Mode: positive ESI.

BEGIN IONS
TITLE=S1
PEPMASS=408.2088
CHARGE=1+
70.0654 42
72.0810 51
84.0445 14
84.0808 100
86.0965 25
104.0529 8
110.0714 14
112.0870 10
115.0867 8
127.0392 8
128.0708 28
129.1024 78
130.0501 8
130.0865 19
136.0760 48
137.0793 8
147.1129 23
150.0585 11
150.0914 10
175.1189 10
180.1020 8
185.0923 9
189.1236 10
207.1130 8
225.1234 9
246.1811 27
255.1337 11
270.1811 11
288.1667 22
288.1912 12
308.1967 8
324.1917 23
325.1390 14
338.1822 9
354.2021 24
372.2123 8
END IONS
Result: Small ions: 150.0914 C9H12NO+, 147.1129 C6H15N2O2+, 136.0760 C8H10NO+, 130.0865 C6H12NO2+, 130.0501 C5H8NO3+, 129.1024 C6H13N2O+, 128.0708 C6H10NO2+, 127.0392 C6H7O3+, 115.0867 C5H11N2O+, 112.0870 C5H10N3+, 110.0714 C5H8N3+, 86.0965 C5H12N+, 84.0808 C5H10N+, 84.0445 C4H6NO+, 72.0810 C4H10N+, 70.0654 C4H8N+. Often a marker: 136.0760 (tyrosine immonium), 86.0965 (leucine or isoleucine immonium), 84.0808 (lysine or pipecolate immonium); isomers are possible. Candidate ion formulas, none certain: C15H30N5O8+, score 0.20. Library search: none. It comes off at 0.3 min.

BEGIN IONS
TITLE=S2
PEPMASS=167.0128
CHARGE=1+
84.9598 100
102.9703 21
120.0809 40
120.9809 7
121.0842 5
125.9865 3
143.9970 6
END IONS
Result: Likely calcium adduct ion: CaC5H7N2O2+. (p = 0.86). It comes off at 0.2 min.

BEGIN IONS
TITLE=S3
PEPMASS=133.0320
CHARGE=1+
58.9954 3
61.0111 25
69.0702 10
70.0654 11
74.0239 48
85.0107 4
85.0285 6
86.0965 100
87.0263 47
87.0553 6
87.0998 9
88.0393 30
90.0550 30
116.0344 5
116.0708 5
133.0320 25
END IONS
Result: Precursor loses CH2O2 to 87.0263. Small ions: 87.0553 C3H7N2O+, 85.0285 C4H5O2+, 69.0702 C5H9+. Formula: undetermined. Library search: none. It comes off at 0.3 min.

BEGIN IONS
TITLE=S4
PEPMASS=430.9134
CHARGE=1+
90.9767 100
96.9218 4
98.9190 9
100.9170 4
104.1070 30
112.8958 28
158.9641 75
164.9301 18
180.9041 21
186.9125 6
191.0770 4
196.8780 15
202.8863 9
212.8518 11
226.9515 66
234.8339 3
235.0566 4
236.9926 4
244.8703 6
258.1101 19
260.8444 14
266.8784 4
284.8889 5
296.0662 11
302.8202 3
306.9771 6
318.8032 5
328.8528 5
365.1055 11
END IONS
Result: Reads as inorganic or metal-containing ion. (p = 0.65). It comes off at 0.2 min.

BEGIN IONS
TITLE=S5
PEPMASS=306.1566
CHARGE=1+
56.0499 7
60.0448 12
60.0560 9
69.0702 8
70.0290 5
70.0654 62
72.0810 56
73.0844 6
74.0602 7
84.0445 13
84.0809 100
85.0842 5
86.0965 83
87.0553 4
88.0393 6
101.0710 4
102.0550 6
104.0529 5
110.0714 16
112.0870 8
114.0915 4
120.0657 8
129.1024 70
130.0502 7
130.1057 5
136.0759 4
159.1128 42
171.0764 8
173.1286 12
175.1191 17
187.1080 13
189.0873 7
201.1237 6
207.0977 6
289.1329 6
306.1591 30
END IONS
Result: Candidate ion formulas, none certain: C14H20N5O3+, score 0.72. If right, neutral C14H19N5O3, [M+H]+. Assuming C14H20N5O3+: main product ions: 201.1237 C9H17N2O3+, 187.1080 C8H15N2O3+, 175.1191 C6H15N4O2+, 173.1286 C8H17N2O2+, 171.0764 C7H11N2O3+, 159.1128 C7H15N2O2+, 136.0759 C8H10NO+, 130.0502 C5H8NO3+, 129.1024 C6H13N2O+, 120.0657 C4H10NO3+, 114.0915 C6H12NO+, 112.0870 C5H10N3+, 110.0714 C5H8N3+, 102.0550 C4H8NO2+, 101.0710 C4H9N2O+, 88.0393 C3H6NO2+, 87.0553 C3H7N2O+, 86.0965 C5H12N+, 84.0809 C5H10N+, 84.0445 C4H6NO+, 74.0602 C3H8NO+, 72.0810 C4H10N+, 70.0654 C4H8N+, 70.0290 C3H4NO+, 69.0702 C5H9+, 60.0448 C2H6NO+, 56.0499 C3H6N+. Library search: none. It comes off at 0.3 min.

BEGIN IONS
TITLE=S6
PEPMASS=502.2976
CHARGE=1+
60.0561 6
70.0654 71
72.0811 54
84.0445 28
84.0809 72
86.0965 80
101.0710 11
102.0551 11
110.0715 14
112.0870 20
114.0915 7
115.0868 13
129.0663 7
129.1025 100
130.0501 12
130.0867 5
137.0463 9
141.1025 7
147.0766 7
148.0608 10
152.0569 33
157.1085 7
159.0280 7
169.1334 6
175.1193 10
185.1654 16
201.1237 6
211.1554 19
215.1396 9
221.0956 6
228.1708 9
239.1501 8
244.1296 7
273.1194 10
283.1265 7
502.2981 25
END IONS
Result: Small ions: 169.1334 C9H17N2O+, 157.1085 C6H13N4O+, 148.0608 C5H10NO4+, 147.0766 C5H11N2O3+, 141.1025 C7H13N2O+, 137.0463 C5H5N4O+, 130.0867 C6H12NO2+, 130.0501 C5H8NO3+, 129.1025 C6H13N2O+, 129.0663 C5H9N2O2+, 115.0868 C5H11N2O+, 114.0915 C6H12NO+, 112.0870 C5H10N3+, 110.0715 C5H8N3+, 102.0551 C4H8NO2+, 101.0710 C4H9N2O+, 86.0965 C5H12N+, 84.0809 C5H10N+, 84.0445 C4H6NO+, 72.0811 C4H10N+, 70.0654 C4H8N+. Often a marker: 86.0965 (leucine or isoleucine immonium), 84.0809 (lysine or pipecolate immonium), 84.0445 (glutamate or glutamine fragment); isomers are possible. Formula: undetermined. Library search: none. It comes off at 0.4 min.

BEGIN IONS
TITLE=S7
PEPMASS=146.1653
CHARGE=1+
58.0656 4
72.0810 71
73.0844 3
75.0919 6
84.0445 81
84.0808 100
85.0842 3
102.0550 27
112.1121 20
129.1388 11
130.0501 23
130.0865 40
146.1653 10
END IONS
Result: Composition C7H20N3+; not identified further. Much of the strong signal is not assigned to this ion. It comes off at 0.2 min.

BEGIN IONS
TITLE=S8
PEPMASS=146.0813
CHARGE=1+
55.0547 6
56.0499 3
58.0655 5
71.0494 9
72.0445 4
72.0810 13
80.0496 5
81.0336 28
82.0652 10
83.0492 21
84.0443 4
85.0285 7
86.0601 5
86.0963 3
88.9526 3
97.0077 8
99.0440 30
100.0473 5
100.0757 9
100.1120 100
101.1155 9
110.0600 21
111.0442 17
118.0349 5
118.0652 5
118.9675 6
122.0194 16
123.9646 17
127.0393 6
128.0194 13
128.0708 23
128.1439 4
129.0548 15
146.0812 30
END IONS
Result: Likely formula C6H11NO3 ([M+H]+, ion C6H12NO3+). (p = 0.80). It comes off at 0.1 min.
Peaks:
- 55.0547 = C4H7+ (C2H5NO3 lost)
- 58.0655 = C3H8N+ (C3H4O3 lost)
- 71.0494 = C4H7O+ (C2H5NO2 lost)
- 72.0445 = C3H6NO+ (C3H6O2 lost)
- 72.0810 = C4H10N+ (C2H2O3 lost)
- 80.0496 = C5H6N+ (CH6O3 lost)
- 81.0336 = C5H5O+ (CH7NO2 lost)
- 82.0652 = C5H8N+ (CH2O2 + H2O lost)
- 83.0492 = C5H7O+ (CH5NO2 lost)
- 84.0443 = C4H6NO+ (C2H6O2 lost)
- 85.0285 = C4H5O2+ (C2H7NO lost)
- 86.0601 = C4H8NO+ (C2H4O2 lost)
- 99.0440 = C5H7O2+ (CH5NO lost)
- 100.0757 = C5H10NO+ (CH2O2 lost)
- 110.0600 = C6H8NO+ (2 H2O lost)
- 111.0442 = C6H7O2+ (H2O + NH3 lost)
- 128.0708 = C6H10NO2+ (H2O lost)
- 129.0548 = C6H9O3+ (NH3 lost)
- 146.0812 = C6H12NO3+ (precursor)

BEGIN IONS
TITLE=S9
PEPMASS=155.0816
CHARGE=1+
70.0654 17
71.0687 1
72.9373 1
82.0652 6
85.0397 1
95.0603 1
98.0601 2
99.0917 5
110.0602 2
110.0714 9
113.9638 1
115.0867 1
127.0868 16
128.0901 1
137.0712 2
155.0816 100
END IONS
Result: Likely Cyclo-prolylglycine, O=C1NCC(=O)N2CCCC12 or a close isomer (C7H10N2O2, [M+H]+). Likely class: Carboxylic acids and derivatives. (p = 0.86). It comes off at 0.4 min.
Chance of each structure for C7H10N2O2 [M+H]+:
- 0.86 Cyclo-prolylglycine, O=C1NCC(=O)N2CCCC12
- 0.14 none of these
Peaks:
- 70.0654 = C4H8N+ (C3H3NO2 lost)
- 82.0652 = C5H8N+ (C2H3NO2 lost)
- 85.0397 = C3H5N2O+ (C4H6O lost)
- 95.0603 = C5H7N2+ (C2H4O2 lost)
- 98.0601 = C5H8NO+ (C2H3NO lost)
- 99.0917 = C5H11N2+ (C2O2 lost)
- 110.0602 = C6H8NO+ (CH3NO lost)
- 127.0868 = C6H11N2O+ (CO lost)
- 137.0712 = C7H9N2O+ (H2O lost)
- 155.0816 = C7H11N2O2+ (precursor)

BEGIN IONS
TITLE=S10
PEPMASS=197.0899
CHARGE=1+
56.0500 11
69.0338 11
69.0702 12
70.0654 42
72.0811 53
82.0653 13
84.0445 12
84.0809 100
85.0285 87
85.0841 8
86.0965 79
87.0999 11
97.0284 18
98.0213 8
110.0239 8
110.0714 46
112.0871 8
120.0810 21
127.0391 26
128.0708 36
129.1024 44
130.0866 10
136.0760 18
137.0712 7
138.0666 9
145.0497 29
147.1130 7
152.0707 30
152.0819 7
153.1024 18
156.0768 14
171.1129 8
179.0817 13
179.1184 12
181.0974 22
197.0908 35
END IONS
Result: Small ions: 156.0768 C6H10N3O2+, 152.0819 C7H10N3O+, 138.0666 C6H8N3O+, 130.0866 C6H12NO2+, 129.1024 C6H13N2O+, 128.0708 C6H10NO2+, 86.0965 C5H12N+, 85.0285 C4H5O2+, 84.0809 C5H10N+, 84.0445 C4H6NO+, 82.0653 C5H8N+, 72.0811 C4H10N+, 70.0654 C4H8N+, 69.0702 C5H9+, 69.0338 C4H5O+, 56.0500 C3H6N+. Often a marker: 86.0965 (leucine or isoleucine immonium), 84.0809 (lysine or pipecolate immonium), 70.0654 (proline immonium); isomers are possible. Candidate ion formulas, none certain: C7H14N2NaO3+, score 0.10. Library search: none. It comes off at 0.3 min.

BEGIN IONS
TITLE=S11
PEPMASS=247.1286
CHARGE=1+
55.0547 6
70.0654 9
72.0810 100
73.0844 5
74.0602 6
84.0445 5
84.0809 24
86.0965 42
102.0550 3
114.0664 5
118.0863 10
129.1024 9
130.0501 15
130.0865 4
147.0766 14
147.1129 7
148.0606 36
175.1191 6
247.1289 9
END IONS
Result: Likely formula C10H18N2O5 ([M+H]+, ion C10H19N2O5+). Likely class: Carboxylic acids and derivatives. (p = 1.00). It comes off at 0.3 min.
Chance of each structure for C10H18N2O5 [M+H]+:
- 0.30 Val-Glu, CC(C)C(N)C(=O)NC(CCC(=O)O)C(=O)O
- 0.04 gamma-glutamylvaline, CC(C)C(NC(=O)CCC(N)C(=O)O)C(=O)O
- 0.66 none of these
Peaks:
- 55.0547 = C4H7+
- 70.0654 = C4H8N+
- 72.0810 = C4H10N+
- 74.0602 = C3H8NO+
- 84.0445 = C4H6NO+
- 84.0809 = C5H10N+
- 86.0965 = C5H12N+
- 118.0863 = C5H12NO2+
- 129.1024 = C6H13N2O+
- 130.0501 = C5H8NO3+
- 130.0865 = C6H12NO2+
- 147.0766 = C5H11N2O3+
- 147.1129 = C6H15N2O2+
- 148.0606 = C5H10NO4+ (C5H9NO lost)
- 247.1289 = C10H19N2O5+ (precursor)

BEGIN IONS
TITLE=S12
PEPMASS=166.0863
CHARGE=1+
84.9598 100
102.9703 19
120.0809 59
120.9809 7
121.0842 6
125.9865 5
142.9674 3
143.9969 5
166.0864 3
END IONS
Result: Composition C9H12NO2+; not identified further. This scan alone may not settle the call. Much of the strong signal is not assigned to this ion. It comes off at 0.2 min.

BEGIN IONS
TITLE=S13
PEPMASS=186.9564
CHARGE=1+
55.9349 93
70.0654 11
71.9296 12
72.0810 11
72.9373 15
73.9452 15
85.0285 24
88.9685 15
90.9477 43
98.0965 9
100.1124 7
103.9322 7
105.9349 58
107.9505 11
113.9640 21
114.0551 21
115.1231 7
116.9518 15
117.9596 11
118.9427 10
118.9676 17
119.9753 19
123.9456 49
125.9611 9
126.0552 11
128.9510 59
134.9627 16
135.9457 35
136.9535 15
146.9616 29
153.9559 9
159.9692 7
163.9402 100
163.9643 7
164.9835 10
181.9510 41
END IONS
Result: Reads as inorganic or metal-containing ion. (p = 0.80). It comes off at 0.1 min.

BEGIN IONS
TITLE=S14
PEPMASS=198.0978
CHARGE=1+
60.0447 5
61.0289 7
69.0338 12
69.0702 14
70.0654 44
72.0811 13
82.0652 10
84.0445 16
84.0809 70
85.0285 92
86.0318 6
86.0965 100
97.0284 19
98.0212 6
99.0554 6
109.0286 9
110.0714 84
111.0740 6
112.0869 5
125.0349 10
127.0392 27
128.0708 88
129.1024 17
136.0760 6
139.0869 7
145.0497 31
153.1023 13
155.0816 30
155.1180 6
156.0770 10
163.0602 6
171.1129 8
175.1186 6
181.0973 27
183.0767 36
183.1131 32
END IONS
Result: Tentative composition C6H16NO6+. This scan alone may not settle the call. (p = 0.69). It comes off at 0.3 min.
Peaks:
- 60.0447 = C2H6NO+
- 61.0289 = C2H5O2+
- 69.0338 = C4H5O+
- 69.0702 = C5H9+
- 70.0654 = C4H8N+
- 72.0811 = C4H10N+
- 82.0652 = C5H8N+
- 84.0445 = C4H6NO+
- 84.0809 = C5H10N+
- 85.0285 = C4H5O2+
- 86.0965 = C5H12N+
- 97.0284 = C5H5O2+
- 109.0286 = C6H5O2+ (H11NO4 lost)
- 127.0392 = C6H7O3+ (H9NO3 lost)
- 145.0497 = C6H9O4+ (2 H2O + NH3 lost)
- 163.0602 = C6H11O5+ (H2O + NH3 lost)

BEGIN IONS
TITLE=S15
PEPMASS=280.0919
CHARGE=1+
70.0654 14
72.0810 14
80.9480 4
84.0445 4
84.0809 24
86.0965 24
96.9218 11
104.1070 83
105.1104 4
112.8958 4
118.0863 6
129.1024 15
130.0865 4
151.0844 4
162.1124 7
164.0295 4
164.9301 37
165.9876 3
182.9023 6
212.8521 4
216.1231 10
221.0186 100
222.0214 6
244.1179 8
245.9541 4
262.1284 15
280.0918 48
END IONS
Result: Likely Glycero-3-phosphocholine, C[N+](C)(C)CCOP(=O)([O-])OCC(O)CO (C8H20NO6P, [M+Na]+). Likely class: Glycerophospholipids. This scan alone may not settle the call. (p = 0.83). It comes off at 0.2 min.
Chance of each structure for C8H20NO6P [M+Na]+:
- 0.83 Glycero-3-phosphocholine, C[N+](C)(C)CCOP(=O)([O-])OCC(O)CO
- 0.17 none of these
Peaks:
- 70.0654 = C4H8N+
- 72.0810 = C4H10N+
- 84.0445 = C4H6NO+
- 84.0809 = C5H10N+
- 86.0965 = C5H12N+
- 104.1070 = C5H14NO+ choline
- 118.0863 = C5H12NO2+
- 130.0865 = C6H12NO2+
- 162.1124 = C7H16NO3+
- 221.0186 = C5H11NaO6P+ (*CCOP(=O)([O-])OCC(O)CO)
- 280.0918 = C8H20NNaO6P+ (precursor)

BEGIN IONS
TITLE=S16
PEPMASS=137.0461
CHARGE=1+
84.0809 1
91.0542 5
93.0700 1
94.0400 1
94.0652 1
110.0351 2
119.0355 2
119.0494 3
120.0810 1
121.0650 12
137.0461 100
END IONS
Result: Composition C5H5N4O+; not identified further. It comes off at 0.4 min.

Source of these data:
Sample origin: Bacteroides massiliensis
Acquired on: Q Exactive
Preparation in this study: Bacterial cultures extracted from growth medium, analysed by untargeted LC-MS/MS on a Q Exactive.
This injection: time: 0 h; material: bacterial culture; strain: G000312445 | Phocaeicola massiliensis B84634 = Timone 84634 = DSM 17679 = JCM 13223; treatment: no bile acids (control)
Dataset: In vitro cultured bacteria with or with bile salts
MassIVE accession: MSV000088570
